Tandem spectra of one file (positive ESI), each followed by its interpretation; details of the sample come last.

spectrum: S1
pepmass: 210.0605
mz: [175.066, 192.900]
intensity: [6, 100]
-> Likely inorganic or metal-containing ion. A better scan would help confirm this. (p = 0.78). Eluted at 474 s. CE 35.

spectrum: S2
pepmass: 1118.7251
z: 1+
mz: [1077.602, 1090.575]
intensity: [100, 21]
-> Ion formula probably C60H96N9O11+. Another ion of the same compound would help confirm this. Much of the strong signal is not assigned to this ion. Eluted at 504 s. CE 35.

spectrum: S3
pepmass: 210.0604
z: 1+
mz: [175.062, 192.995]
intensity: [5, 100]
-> Likely inorganic or metal-containing ion. A better scan would help confirm this. (p = 0.78). Eluted at 482 s. CE 35.

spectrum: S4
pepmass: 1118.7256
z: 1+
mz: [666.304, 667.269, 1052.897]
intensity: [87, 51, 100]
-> Ion formula probably C60H96N9O11+. Another ion of the same compound would help confirm this. (p = 0.85). Eluted at 494 s. CE 35.
Assigned peaks: 667.269 C32H39N6O10+

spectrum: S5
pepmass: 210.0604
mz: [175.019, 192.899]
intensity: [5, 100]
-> Likely inorganic or metal-containing ion. A better scan would help confirm this. (p = 0.78). Eluted at 491 s. CE 35.

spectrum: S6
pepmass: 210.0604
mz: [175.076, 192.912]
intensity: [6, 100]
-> Likely inorganic or metal-containing ion. A better scan would help confirm this. (p = 0.78). Eluted at 479 s. CE 35.

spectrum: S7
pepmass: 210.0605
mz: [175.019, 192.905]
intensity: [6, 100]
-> Likely inorganic or metal-containing ion. A better scan would help confirm this. (p = 0.78). Eluted at 489 s. CE 35.

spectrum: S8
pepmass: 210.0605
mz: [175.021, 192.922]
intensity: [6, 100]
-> Likely inorganic or metal-containing ion. A better scan would help confirm this. (p = 0.78). Eluted at 486 s. CE 35.

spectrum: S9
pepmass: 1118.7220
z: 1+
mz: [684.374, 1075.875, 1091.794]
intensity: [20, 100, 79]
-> Ion formula probably C60H96N9O11+. Another ion of the same compound would help confirm this. Much of the strong signal is not assigned to this ion. Eluted at 490 s. CE 35.

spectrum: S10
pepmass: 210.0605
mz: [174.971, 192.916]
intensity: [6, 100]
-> Likely inorganic or metal-containing ion. A better scan would help confirm this. (p = 0.78). Eluted at 484 s. CE 35.

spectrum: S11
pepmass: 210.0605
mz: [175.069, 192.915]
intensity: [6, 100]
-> Likely inorganic or metal-containing ion. A better scan would help confirm this. (p = 0.78). Eluted at 476 s. CE 35.

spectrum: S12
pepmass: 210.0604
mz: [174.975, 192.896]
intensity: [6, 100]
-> Likely inorganic or metal-containing ion. A better scan would help confirm this. (p = 0.78). Eluted at 477 s. CE 35.

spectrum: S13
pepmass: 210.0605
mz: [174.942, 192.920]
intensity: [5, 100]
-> Likely inorganic or metal-containing ion. A better scan would help confirm this. (p = 0.78). Eluted at 493 s. CE 35.

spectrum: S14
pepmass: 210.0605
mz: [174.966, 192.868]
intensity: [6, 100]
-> Likely inorganic or metal-containing ion. A better scan would help confirm this. (p = 0.78). Eluted at 488 s. CE 35.

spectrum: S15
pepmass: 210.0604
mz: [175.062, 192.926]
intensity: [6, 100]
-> Likely inorganic or metal-containing ion. A better scan would help confirm this. (p = 0.78). Eluted at 473 s. CE 35.

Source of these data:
Organism listed for the study: Brassica oleracea var. capitata
MS platform: LTQ-FT (Thermo Fisher Scientific)
Sample: tissue: leaf; cultivar: Kanroku; organism: Brassica oleracea var. capitata
Dataset: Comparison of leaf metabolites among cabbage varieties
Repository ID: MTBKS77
